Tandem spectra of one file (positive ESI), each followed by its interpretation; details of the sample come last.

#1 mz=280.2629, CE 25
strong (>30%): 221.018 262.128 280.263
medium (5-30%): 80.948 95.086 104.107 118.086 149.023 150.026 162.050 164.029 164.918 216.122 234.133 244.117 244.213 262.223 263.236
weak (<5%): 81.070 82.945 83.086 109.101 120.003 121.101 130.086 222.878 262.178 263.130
Tentative composition C18H34NO+. The call may need more than this one scan. The spectrum may be mixed. It comes off at 0.8 min.

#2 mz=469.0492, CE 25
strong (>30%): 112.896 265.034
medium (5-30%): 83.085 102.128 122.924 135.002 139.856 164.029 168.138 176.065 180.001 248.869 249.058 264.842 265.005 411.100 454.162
Fragments with one fitting formula: 102.128 C6H16N+, 83.085 C6H11+. It comes off at 0.9 min.

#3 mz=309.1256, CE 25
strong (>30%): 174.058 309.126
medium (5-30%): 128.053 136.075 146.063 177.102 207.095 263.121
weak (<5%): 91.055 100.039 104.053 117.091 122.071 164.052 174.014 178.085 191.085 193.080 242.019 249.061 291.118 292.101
[M+H]+ of C15H20N2O3S, probably benzylpenilloic acid, CC1(C)SC(CNC(=O)Cc2ccccc2)NC1C(=O)O. It comes off at 0.9 min.
Peak formulas, by exact mass: 128.053 = C6H10NS+ (C9H11NO3 lost) | 136.075 = C8H10NO+ (*NC(=O)Cc1ccccc1) | 146.063 = C6H12NOS+ (C9H9NO2 lost) | 174.058 = C7H12NO2S+ (*CC1NC(C(=O)O)C(C)(C)S1) | 177.102 = C10H13N2O+ (C5H8O2S lost) | 207.095 = C11H15N2S+ (C4H6O3 lost) | 263.121 = C14H19N2OS+ (CH2O2 lost) | 309.126 = C15H21N2O3S+ (precursor)
Chance of each structure for C15H20N2O3S [M+H]+: benzylpenilloic acid, CC1(C)SC(CNC(=O)Cc2ccccc2)NC1C(=O)O, p=0.77 | something else, p=0.23

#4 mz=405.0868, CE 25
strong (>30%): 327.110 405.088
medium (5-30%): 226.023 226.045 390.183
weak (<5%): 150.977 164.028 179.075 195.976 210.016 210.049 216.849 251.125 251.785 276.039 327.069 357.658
[M+K]+ of C17H22N2O5S; best candidate, uncertain: COC(=O)C(NC(=O)Cc1ccccc1)C1NC(C(=O)O)C(C)(C)S1. Another ion of the same compound would help confirm this. It comes off at 0.9 min.
Peak formulas, by exact mass: 179.075 = C7H15O3S+ | 210.016 = C7H9KNO4+ (C10H13NOS lost) | 210.049 = C14H10S+• | 226.045 = C14H10OS+• | 327.110 = C16H20KN2O3+ (CH2O2S lost) | 405.088 = C17H22KN2O5S+ (precursor)

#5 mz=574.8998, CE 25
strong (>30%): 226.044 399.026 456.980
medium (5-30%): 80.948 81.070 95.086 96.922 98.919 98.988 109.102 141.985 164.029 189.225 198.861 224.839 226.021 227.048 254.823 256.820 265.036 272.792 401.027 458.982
Fragments with one fitting formula: 109.102 C8H13+, 95.086 C7H11+, 81.070 C6H9+. It comes off at 0.8 min.

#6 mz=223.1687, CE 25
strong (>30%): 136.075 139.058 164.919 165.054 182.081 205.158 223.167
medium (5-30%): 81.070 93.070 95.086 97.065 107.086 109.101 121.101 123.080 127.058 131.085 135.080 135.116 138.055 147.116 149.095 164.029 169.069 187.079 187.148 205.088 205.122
Neutral losses: H2O to 205.158, 2 H2O to 187.148. Fragments with one fitting formula: 147.116 C11H15+, 135.116 C10H15+, 135.080 C9H11O+, 123.080 C8H11O+, 121.101 C9H13+, 109.101 C8H13+, 107.086 C8H11+, 97.065 C6H9O+, 95.086 C7H11+, 93.070 C7H9+, 81.070 C6H9+. It comes off at 0.8 min.

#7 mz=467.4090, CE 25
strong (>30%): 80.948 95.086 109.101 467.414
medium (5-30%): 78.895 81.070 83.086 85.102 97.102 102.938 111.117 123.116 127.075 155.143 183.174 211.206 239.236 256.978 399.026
Fragments with one fitting formula: 111.117 C8H15+, 109.101 C8H13+, 97.102 C7H13+, 95.086 C7H11+, 85.102 C6H13+, 81.070 C6H9+. It comes off at 0.8 min.

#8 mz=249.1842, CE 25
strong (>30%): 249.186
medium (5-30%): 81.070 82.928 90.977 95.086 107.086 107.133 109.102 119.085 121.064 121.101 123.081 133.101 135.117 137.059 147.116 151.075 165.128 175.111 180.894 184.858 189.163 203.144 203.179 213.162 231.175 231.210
The ion is C16H25O2+. It comes off at 0.5 min.
Peak formulas, by exact mass: 81.070 = C6H9+ (C10H16O2 lost) | 95.086 = C7H11+ (C9H14O2 lost) | 107.086 = C8H11+ (C8H14O2 lost) | 109.102 = C8H13+ (C8H12O2 lost) | 119.085 = C9H11+ (C7H14O2 lost) | 121.101 = C9H13+ (C7H12O2 lost) | 123.081 = C8H11O+ (C8H14O lost) | 133.101 = C10H13+ (C6H12O2 lost) | 135.117 = C10H15+ (C6H10O2 lost) | 137.059 = C8H9O2+ (C8H16 lost) | 147.116 = C11H15+ (C5H10O2 lost) | 151.075 = C9H11O2+ (C7H14 lost) | 165.128 = C11H17O+ (C5H8O lost) | 175.111 = C12H15O+ (C4H10O lost) | 203.144 = C14H19O+ (C2H6O lost) | 203.179 = C15H23+ (CH2O2 lost) | 231.175 = C16H23O+ (H2O lost) | 249.186 = C16H25O2+ (precursor)

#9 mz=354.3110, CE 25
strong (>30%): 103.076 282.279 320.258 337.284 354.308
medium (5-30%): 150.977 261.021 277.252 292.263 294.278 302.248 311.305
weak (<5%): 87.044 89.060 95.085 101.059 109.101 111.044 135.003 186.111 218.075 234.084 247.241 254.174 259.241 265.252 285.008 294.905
Neutral losses: HNCO to 311.305. Fragments with one fitting formula: 103.076 C5H11O2+. It comes off at 0.9 min.

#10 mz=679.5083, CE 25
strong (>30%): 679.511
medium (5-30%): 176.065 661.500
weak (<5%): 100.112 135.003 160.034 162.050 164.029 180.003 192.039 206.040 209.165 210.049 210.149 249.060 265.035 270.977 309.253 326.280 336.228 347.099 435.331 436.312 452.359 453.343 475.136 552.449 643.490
Neutral losses: H2O to 661.500. Fragments with one fitting formula: 100.112 C6H14N+. It comes off at 0.9 min.

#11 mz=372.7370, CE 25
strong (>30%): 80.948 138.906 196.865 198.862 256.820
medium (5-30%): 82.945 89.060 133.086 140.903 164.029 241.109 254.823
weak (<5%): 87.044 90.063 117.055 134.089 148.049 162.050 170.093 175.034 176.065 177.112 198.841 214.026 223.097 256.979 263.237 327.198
Reads as inorganic or metal-containing ion. It comes off at 0.8 min.

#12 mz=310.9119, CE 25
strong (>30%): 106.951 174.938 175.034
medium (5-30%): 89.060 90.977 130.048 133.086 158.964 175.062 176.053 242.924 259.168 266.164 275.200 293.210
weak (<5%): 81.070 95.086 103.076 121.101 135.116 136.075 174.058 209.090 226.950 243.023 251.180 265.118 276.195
Reads as inorganic or metal-containing ion. It comes off at 0.9 min.

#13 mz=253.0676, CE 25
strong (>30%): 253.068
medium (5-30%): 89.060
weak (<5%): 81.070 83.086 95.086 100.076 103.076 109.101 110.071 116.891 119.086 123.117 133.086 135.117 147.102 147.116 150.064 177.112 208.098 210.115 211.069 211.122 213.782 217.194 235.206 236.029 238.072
Fragments with one fitting formula: 133.086 C6H13O3+, 110.071 C5H8N3+, 103.076 C5H11O2+, 95.086 C7H11+, 89.060 C4H9O2+, 83.086 C6H11+, 81.070 C6H9+. Possible markers: 133.086 (polyethylene glycol unit), 89.060 (polyethylene glycol unit). It comes off at 0.9 min.

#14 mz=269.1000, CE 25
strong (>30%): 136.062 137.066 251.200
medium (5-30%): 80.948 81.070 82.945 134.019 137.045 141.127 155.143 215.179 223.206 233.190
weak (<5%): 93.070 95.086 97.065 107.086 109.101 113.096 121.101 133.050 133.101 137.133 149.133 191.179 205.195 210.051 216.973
Fragments with one fitting formula: 137.045 C5H5N4O+, 136.062 C5H6N5+, 81.070 C6H9+. Possible markers: 136.062 (protonated adenine). The spectrum may be mixed. It comes off at 0.8 min.

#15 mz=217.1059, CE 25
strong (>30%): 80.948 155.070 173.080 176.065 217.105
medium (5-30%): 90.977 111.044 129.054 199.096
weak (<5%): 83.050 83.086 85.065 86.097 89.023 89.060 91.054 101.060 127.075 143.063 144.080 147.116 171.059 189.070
Fragments with one fitting formula: 129.054 C6H9O3+, 111.044 C6H7O2+, 89.060 C4H9O2+. The spectrum may be mixed. It comes off at 0.9 min.

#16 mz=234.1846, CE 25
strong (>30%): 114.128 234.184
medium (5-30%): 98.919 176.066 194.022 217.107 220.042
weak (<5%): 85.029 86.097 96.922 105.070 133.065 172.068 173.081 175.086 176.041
Tentative composition C15H24NO+. It comes off at 0.9 min.
Peak formulas, by exact mass: 114.128 = C7H16N+ (C8H8O lost) | 234.184 = C15H24NO+ (precursor)

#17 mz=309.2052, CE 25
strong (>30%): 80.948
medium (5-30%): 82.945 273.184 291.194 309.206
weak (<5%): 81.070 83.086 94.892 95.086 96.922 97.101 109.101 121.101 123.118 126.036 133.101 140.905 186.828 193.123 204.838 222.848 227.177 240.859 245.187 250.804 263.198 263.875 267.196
Tentative composition C18H29O4+. Another ion of the same compound would help confirm this. Much of the strong signal is not assigned to this ion. The spectrum may be mixed. It comes off at 0.8 min.

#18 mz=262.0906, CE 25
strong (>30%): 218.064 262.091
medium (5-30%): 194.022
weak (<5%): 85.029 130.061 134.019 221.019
Not annotated. It comes off at 0.8 min.

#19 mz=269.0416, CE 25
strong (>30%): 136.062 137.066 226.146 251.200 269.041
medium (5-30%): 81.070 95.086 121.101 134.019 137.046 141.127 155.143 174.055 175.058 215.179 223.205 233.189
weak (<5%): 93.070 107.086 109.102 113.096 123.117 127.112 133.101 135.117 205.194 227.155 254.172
Fragments with one fitting formula: 137.046 C5H5N4O+, 81.070 C6H9+. It comes off at 0.9 min.

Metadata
Source: Homo sapiens
Mass spectrometer: ABI Sciex 6600 TripleTOF
Study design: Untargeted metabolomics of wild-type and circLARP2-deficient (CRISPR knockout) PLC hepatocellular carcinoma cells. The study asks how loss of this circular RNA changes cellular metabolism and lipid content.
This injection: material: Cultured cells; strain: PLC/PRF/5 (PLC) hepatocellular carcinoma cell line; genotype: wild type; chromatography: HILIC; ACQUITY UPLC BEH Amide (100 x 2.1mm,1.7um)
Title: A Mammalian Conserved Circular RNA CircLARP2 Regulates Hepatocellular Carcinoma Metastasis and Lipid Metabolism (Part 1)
